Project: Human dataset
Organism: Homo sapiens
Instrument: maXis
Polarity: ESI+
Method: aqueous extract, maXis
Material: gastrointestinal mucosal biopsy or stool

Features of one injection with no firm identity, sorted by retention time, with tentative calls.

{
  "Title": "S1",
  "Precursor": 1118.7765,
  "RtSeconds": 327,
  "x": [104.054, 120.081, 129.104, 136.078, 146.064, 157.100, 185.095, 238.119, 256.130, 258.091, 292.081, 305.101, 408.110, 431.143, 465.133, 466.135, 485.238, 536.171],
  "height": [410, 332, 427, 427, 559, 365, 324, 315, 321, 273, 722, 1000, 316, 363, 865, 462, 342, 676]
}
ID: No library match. No confident formula.

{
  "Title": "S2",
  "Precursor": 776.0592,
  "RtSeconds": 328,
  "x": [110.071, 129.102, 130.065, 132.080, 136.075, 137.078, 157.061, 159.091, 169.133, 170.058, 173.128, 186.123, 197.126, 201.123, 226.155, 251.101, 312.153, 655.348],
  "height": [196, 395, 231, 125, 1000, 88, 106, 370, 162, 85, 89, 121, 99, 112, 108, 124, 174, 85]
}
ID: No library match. No confident formula. By mass alone: 130.065 C9H8N+. Commonly read as 130.065 (indole methylene), though other structures fit.

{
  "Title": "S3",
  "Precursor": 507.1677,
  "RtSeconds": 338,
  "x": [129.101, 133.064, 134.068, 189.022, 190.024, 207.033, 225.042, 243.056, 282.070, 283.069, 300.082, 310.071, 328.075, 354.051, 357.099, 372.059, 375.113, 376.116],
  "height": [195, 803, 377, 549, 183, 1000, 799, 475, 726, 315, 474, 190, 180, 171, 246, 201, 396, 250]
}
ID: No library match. No confident formula.

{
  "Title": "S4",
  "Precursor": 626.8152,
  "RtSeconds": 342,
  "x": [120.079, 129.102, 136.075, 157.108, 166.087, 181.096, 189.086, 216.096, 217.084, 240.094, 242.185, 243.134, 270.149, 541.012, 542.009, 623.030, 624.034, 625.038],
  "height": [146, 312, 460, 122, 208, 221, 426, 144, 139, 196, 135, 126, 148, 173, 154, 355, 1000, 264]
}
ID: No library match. No confident formula.

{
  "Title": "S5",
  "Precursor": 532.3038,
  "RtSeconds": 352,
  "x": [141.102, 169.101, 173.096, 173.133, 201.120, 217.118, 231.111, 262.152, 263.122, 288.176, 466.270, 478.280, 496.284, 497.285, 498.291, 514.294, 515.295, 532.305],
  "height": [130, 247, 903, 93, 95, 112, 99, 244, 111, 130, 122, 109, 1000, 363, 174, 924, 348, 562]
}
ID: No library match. Ranked ion formulas (unconfirmed): C28H42N3O7+, score 0.13. Precursor loses H2O to 514.294, 2 H2O to 496.284. By mass alone: 173.133 C13H17+, 169.101 C13H13+.

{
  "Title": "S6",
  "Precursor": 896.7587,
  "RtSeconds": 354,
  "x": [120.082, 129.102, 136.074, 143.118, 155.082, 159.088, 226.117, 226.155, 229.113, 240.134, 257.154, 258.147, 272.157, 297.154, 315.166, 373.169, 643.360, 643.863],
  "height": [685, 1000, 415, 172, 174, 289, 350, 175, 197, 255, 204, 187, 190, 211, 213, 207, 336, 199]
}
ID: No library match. No confident formula.

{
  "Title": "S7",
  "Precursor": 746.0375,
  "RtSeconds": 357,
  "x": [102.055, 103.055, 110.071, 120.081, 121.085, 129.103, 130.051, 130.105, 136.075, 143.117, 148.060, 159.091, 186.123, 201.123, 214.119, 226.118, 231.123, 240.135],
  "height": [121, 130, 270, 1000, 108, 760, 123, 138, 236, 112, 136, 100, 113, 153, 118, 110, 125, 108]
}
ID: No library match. No confident formula. By mass alone: 103.055 C8H7+, 102.055 C4H8NO2+.

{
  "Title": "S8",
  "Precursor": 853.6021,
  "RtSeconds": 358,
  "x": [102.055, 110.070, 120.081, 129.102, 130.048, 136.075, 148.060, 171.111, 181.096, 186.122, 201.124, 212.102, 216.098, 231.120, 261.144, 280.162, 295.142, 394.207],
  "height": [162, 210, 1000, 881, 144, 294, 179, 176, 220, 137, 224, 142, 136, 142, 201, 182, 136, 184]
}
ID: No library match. No confident formula. By mass alone: 102.055 C4H8NO2+.

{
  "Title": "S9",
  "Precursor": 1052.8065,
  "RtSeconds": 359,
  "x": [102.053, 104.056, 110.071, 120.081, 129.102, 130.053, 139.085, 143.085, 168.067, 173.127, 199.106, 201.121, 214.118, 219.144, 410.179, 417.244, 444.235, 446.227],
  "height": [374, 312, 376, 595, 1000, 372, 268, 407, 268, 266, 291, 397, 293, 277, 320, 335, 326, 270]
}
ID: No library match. No confident formula.

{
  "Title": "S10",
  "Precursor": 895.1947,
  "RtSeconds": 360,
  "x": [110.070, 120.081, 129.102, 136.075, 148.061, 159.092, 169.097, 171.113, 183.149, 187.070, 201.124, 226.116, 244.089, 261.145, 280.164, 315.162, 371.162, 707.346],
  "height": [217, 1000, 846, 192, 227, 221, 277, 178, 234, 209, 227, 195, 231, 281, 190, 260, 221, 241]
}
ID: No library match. No confident formula.

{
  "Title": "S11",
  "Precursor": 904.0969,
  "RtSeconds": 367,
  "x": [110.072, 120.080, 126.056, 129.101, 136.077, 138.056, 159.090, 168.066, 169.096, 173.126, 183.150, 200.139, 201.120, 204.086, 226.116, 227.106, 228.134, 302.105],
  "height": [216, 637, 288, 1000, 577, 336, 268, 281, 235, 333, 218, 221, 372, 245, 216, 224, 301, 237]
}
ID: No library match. No confident formula. By mass alone: 138.056 C7H8NO2+, 126.056 C6H8NO2+.

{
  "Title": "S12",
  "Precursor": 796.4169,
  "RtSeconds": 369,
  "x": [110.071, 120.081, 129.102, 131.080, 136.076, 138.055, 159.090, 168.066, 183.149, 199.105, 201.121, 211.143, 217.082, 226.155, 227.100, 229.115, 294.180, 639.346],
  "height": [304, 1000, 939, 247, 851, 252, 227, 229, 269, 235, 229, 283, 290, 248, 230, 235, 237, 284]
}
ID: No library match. No confident formula. By mass alone: 131.080 C5H11N2O2+.

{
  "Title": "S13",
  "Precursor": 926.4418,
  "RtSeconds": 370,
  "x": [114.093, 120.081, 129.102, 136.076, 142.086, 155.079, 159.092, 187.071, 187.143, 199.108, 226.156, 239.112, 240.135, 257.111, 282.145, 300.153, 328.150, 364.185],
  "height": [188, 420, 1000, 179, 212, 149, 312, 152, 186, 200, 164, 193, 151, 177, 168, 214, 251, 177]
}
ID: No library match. No confident formula. By mass alone: 136.076 C8H10NO+. Commonly read as 136.076 (tyrosine immonium), though other structures fit.

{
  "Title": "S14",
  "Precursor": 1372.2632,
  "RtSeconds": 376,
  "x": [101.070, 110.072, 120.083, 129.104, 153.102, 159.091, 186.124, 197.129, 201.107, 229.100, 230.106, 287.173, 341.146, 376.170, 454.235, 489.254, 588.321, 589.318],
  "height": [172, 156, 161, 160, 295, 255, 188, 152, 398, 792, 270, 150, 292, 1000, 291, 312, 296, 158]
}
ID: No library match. No confident formula. By mass alone: 101.070 C4H9N2O+.

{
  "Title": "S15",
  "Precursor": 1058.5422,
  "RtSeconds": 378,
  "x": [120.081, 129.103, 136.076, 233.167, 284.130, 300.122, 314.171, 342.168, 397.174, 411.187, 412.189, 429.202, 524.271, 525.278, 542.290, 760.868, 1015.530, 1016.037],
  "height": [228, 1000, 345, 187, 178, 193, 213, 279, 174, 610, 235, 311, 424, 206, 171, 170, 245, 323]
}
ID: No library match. No confident formula. By mass alone: 136.076 C8H10NO+. Commonly read as 136.076 (tyrosine immonium), though other structures fit.

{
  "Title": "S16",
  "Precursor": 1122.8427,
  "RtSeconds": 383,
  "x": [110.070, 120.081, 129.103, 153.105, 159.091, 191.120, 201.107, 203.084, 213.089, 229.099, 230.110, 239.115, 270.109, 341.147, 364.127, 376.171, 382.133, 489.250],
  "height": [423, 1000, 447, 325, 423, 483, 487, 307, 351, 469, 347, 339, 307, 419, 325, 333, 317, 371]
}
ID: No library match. No confident formula.

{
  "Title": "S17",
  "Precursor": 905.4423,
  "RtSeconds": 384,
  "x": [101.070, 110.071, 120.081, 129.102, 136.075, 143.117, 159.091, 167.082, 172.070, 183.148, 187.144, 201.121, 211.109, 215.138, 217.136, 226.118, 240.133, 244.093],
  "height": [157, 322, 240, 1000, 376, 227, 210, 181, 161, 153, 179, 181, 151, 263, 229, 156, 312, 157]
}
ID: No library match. No confident formula. By mass alone: 101.070 C4H9N2O+.

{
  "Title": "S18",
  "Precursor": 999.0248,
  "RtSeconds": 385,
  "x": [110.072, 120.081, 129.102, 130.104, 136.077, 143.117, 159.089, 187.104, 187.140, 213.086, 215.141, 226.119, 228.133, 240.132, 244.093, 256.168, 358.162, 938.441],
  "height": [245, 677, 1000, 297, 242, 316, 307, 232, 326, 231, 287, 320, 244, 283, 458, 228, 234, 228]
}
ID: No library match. No confident formula.

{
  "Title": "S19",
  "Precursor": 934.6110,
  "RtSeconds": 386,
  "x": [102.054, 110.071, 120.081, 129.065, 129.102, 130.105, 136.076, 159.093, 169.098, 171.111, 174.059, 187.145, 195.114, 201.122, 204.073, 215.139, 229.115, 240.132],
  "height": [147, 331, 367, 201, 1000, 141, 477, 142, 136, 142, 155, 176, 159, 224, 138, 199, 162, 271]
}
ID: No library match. No confident formula. By mass alone: 102.054 C4H8NO2+.

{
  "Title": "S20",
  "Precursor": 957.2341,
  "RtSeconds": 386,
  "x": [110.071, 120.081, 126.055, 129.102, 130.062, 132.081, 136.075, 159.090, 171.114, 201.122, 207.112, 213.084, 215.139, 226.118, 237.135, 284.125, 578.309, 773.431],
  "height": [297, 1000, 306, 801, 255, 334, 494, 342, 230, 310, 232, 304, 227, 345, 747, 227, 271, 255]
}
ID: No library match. No confident formula. By mass alone: 132.081 C9H10N+.

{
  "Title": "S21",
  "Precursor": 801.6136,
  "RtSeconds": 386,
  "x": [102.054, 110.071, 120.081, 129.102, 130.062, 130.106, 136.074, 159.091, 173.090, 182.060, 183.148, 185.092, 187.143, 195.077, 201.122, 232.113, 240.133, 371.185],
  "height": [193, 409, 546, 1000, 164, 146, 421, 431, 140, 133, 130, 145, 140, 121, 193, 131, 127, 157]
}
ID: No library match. No confident formula. By mass alone: 102.054 C4H8NO2+.

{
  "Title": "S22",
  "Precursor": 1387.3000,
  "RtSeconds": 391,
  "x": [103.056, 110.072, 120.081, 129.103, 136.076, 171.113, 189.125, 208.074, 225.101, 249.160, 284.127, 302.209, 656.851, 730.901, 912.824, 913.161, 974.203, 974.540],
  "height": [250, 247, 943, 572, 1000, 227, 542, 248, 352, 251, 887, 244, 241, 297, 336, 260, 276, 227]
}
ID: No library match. No confident formula. By mass alone: 136.076 C8H10NO+. Commonly read as 136.076 (tyrosine immonium), though other structures fit.

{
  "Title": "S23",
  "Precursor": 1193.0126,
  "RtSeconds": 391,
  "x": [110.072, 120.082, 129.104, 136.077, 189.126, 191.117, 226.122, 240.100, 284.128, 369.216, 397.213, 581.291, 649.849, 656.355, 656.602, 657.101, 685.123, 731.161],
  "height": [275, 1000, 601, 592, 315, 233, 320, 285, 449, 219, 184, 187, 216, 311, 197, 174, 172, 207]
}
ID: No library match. No confident formula. By mass alone: 136.077 C8H10NO+. Commonly read as 136.077 (tyrosine immonium), though other structures fit.

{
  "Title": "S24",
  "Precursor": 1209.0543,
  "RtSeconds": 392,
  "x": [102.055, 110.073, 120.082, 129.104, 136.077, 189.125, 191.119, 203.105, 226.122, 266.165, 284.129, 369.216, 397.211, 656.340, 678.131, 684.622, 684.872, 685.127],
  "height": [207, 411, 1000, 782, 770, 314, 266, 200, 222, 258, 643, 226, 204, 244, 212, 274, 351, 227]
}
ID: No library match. No confident formula. By mass alone: 102.055 C4H8NO2+.

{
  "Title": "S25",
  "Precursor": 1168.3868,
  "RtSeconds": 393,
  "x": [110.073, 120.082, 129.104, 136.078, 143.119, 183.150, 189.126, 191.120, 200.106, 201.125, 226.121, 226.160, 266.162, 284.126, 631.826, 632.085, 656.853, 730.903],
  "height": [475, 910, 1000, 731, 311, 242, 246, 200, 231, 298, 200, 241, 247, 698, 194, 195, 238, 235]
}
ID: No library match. No confident formula. By mass alone: 143.119 C7H15N2O+.
